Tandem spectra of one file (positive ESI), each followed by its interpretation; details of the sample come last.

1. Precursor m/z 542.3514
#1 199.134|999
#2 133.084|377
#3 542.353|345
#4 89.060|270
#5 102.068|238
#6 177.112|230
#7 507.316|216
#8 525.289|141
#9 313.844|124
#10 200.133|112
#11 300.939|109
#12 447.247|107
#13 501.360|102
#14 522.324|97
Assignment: Tentative composition C25H52NO11+. A better scan would help confirm this. It comes off at 244 s.

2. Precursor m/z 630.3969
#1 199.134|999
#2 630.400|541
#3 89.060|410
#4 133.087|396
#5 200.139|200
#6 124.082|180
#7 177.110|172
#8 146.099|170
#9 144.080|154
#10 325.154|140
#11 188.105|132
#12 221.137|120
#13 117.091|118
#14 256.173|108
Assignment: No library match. Formula: undetermined. Fragments with one fitting formula: 144.080 C10H10N+, 117.091 C6H13O2+, 89.060 C4H9O2+. It comes off at 248 s.

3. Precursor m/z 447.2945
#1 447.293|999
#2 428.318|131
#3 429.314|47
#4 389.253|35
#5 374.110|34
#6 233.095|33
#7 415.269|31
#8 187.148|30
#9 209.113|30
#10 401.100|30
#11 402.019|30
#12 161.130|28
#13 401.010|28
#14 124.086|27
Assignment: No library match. Formula: undetermined. Losses from the precursor: CH4O to 415.269. It comes off at 242 s.

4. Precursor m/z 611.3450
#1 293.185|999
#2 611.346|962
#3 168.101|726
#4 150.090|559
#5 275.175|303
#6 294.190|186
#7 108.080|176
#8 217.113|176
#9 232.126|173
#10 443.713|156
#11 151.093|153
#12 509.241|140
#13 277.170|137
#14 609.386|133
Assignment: C33H47N4O7+; most likely C33H46N4O7 as [M+H]+. No structure assigned. A better scan would help confirm this. It comes off at 253 s.

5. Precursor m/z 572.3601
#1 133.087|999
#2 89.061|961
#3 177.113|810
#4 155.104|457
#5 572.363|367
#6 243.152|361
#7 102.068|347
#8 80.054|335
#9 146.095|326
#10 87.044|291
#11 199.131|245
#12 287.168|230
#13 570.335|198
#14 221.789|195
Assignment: Tentative composition C26H54NO12+. A better scan would help confirm this. It comes off at 244 s.

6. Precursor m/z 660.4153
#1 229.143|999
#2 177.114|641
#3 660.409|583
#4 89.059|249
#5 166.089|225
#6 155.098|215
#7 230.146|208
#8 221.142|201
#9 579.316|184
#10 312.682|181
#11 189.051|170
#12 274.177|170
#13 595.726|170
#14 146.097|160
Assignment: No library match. Formula: undetermined. Fragments with one fitting formula: 146.097 C10H12N+, 89.059 C4H9O2+. It comes off at 249 s.

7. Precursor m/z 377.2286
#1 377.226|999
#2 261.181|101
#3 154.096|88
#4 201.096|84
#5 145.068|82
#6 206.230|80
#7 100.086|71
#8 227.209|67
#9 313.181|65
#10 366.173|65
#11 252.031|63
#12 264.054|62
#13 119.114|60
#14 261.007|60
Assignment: Tentative composition C20H34NaO5+. A better scan would help confirm this. It comes off at 237 s.

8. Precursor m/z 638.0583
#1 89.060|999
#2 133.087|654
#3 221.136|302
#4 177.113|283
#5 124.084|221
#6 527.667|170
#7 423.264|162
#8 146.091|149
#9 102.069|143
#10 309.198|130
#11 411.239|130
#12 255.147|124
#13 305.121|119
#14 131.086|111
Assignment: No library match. Formula: undetermined. Fragments with one fitting formula: 89.060 C4H9O2+. It comes off at 238 s.

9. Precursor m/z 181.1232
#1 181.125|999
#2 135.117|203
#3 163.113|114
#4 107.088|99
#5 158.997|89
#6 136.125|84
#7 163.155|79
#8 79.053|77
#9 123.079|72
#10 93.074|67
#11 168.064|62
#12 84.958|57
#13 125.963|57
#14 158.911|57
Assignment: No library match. Formula: undetermined. Losses from the precursor: H2O to 163.113, CH2O2 to 135.117. Fragments with one fitting formula: 135.117 C10H15+. It comes off at 248 s.

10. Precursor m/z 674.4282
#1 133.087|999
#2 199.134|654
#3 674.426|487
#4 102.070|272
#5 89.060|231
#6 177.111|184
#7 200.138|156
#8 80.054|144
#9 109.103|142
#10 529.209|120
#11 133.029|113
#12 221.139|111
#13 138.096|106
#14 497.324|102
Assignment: Tentative composition C31H64NO14+. A better scan would help confirm this. It comes off at 251 s.

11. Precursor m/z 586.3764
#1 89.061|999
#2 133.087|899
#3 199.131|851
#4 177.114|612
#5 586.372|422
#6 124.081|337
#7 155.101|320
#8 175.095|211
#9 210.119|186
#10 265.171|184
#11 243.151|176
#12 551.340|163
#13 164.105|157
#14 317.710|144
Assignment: Tentative composition C27H56NO12+. A better scan would help confirm this. It comes off at 245 s.

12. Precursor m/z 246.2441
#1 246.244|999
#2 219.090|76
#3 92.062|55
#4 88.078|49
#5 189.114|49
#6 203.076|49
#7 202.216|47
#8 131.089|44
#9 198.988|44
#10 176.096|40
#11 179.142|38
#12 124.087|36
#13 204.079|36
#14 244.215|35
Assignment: Tentative composition C14H32NO2+. A better scan would help confirm this. It comes off at 245 s.

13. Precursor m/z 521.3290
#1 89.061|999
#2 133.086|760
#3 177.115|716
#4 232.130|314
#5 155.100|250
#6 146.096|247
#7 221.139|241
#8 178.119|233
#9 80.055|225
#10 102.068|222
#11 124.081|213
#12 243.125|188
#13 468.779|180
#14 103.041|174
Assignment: Tentative composition C21H49N2O12+. Another ion of the same compound would help confirm this. It comes off at 240 s.

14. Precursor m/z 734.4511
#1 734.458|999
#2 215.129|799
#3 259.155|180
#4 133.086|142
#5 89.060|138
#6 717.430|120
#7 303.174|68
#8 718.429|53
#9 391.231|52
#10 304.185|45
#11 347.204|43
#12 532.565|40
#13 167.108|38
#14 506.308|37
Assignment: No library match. Formula: undetermined. Fragments with one fitting formula: 89.060 C4H9O2+. It comes off at 238 s.

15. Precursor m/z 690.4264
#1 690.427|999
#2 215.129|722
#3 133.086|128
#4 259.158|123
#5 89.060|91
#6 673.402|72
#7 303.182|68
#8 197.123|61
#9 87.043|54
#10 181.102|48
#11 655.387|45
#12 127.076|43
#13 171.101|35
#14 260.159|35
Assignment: Fragments: 673.402 C31H61O15+, 89.060 C4H9O2+, 87.043 C4H7O2+. Tentative composition C31H64NO15+. It comes off at 237 s.
Structure candidates for C31H60O15 [M+NH4]+, most likely first: C#CCOCCOCCOCCOCCOCCOCCOCCOCCOCCOCCOCCOCCOCCOCCO: 0.20; CC=C(C)C(=O)OCCOCCOCCOCCOCCOCCOCCOCCOCCOCCOCCOCCOCCO: 0.06; none of these: 0.74

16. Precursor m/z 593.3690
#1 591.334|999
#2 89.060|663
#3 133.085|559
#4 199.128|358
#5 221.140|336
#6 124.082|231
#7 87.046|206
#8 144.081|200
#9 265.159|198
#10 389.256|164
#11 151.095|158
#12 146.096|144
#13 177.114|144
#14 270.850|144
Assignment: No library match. Formula: undetermined. Fragments with one fitting formula: 146.096 C10H12N+, 144.081 C10H10N+, 89.060 C4H9O2+. It comes off at 246 s.

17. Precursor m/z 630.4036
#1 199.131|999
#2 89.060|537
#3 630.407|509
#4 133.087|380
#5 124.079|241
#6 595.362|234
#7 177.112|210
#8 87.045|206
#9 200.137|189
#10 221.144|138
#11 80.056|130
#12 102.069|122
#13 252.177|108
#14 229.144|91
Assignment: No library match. Formula: undetermined. Fragments with one fitting formula: 89.060 C4H9O2+, 87.045 C4H7O2+. It comes off at 249 s.

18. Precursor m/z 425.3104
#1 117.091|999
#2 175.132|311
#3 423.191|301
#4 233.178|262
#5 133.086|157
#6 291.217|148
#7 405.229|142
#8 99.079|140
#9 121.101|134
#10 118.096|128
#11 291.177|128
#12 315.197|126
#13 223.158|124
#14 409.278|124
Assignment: Tentatively PPG (7), CC(O)COC(C)COC(C)COC(C)COC(C)COC(C)COC(C)CO (C21H44O8, [M+H]+). Likely class: Organooxygen compounds. It comes off at 243 s.
Structure candidates for C21H44O8 [M+H]+, most likely first: PPG (7), CC(O)COC(C)COC(C)COC(C)COC(C)COC(C)COC(C)CO: 0.52; CC(O)COCC(C)OCC(C)OCC(C)OCC(C)OCC(C)OCC(C)O: 0.09; none of these: 0.39

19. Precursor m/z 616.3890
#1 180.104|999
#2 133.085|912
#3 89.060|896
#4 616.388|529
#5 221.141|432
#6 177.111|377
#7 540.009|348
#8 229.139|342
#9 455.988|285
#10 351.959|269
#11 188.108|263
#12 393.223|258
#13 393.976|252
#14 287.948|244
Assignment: Tentative composition C28H58NO13+. A better scan would help confirm this. Much of the strong signal is not assigned to this ion. It comes off at 247 s.

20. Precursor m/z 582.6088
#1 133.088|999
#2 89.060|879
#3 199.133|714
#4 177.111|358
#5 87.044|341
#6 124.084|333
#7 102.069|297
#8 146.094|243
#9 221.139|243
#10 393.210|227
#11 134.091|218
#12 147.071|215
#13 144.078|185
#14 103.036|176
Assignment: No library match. Formula: undetermined. Fragments with one fitting formula: 89.060 C4H9O2+, 87.044 C4H7O2+. It comes off at 245 s.

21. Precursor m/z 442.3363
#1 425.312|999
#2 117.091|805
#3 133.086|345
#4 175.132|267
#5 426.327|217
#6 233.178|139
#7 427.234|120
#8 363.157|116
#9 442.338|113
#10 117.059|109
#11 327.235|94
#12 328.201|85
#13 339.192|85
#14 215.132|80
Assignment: Main product ions: 425.312 C21H45O8+, 175.132 C9H19O3+, 117.091 C6H13O2+. Tentatively PPG (7), CC(O)COC(C)COC(C)COC(C)COC(C)COC(C)COC(C)CO (C21H44O8, [M+NH4]+). It comes off at 244 s.
Structure candidates for C21H44O8 [M+NH4]+, most likely first: PPG (7), CC(O)COC(C)COC(C)COC(C)COC(C)COC(C)COC(C)CO: 0.53; none of these: 0.47

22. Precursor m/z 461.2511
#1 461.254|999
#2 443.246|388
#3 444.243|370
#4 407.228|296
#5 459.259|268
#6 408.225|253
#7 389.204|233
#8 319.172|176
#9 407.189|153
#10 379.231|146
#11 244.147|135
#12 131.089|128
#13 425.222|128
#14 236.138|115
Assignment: Tentative composition C26H37O7+. A better scan would help confirm this. Much of the strong signal is not assigned to this ion. It comes off at 253 s.

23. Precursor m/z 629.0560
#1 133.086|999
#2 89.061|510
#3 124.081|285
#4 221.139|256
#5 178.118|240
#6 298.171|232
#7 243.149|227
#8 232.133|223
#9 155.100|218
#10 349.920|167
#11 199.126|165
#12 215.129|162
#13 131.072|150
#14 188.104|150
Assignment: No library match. Formula: undetermined. It comes off at 236 s.

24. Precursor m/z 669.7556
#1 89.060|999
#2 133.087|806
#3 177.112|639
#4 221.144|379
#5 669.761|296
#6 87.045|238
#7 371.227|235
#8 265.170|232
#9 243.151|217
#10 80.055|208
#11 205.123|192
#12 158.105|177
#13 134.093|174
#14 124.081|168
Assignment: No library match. Formula: undetermined. Fragments with one fitting formula: 89.060 C4H9O2+, 87.045 C4H7O2+. It comes off at 239 s.

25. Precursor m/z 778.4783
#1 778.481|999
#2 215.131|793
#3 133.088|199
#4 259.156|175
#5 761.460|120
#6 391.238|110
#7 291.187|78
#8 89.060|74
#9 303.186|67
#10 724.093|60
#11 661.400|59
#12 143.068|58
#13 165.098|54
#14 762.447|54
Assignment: The ion is C35H72NO17+. A better scan would help confirm this. It comes off at 240 s.

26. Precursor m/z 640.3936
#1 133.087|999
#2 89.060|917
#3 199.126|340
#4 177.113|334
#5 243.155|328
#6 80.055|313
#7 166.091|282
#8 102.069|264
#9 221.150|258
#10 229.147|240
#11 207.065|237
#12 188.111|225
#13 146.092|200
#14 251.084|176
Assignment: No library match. Formula: undetermined. Fragments with one fitting formula: 146.092 C5H12N3O2+, 89.060 C4H9O2+. It comes off at 249 s.

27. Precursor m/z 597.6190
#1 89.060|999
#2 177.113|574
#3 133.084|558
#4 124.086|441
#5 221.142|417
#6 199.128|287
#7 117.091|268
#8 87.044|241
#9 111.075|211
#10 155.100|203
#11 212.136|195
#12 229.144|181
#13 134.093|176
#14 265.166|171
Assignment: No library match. Formula: undetermined. Fragments with one fitting formula: 124.086 C6H10N3+, 89.060 C4H9O2+, 87.044 C4H7O2+. It comes off at 246 s.

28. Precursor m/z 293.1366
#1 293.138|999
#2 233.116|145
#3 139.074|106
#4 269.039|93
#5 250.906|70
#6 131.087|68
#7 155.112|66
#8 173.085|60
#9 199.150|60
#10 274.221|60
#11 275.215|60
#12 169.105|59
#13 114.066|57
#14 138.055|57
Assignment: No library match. Formula: undetermined. Losses from the precursor: C2H4O2 to 233.116. Fragments with one fitting formula: 114.066 C4H8N3O+. It comes off at 250 s.

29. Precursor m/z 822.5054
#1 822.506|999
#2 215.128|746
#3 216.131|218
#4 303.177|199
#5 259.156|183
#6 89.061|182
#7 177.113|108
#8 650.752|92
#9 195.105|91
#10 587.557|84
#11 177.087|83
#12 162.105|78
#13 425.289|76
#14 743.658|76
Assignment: The ion is C37H76NO18+. A better scan would help confirm this. It comes off at 242 s.

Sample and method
Organism or sample type: Homo sapiens
Instrument: maXis
Study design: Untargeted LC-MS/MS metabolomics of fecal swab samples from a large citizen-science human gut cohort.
Clinical group: healthy
Extract: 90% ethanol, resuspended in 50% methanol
Material: feces
Title: AmericanGut3K dataset
Accession: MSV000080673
